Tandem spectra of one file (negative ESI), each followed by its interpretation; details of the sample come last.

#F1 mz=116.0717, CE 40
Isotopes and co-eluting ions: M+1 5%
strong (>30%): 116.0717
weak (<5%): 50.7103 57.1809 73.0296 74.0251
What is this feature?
The ion is C5H10NO2-. Likely class: Carboxylic acids and derivatives. Elutes at 899 s.
Annotated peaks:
116.0717 C5H10NO2- (precursor)
74.0251 C2H4NO2- (loss of C3H6)
73.0296 C3H5O2- (loss of C2H5N)

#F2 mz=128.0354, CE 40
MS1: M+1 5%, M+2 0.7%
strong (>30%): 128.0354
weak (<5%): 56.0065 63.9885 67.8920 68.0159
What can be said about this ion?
The ion is C5H6NO3-. A better scan would help confirm this. Elutes at 899 s.

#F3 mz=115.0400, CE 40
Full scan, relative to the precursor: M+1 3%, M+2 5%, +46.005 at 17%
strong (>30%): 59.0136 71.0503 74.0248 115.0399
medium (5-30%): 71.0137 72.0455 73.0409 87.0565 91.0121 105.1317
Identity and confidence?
The ion is C5H7O3-. Elutes at 899 s.

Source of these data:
Sample origin: Mus musculus
Instrument: Thermo Q Exactive Orbitrap
Material: T cells
Extract: 80% methanol
This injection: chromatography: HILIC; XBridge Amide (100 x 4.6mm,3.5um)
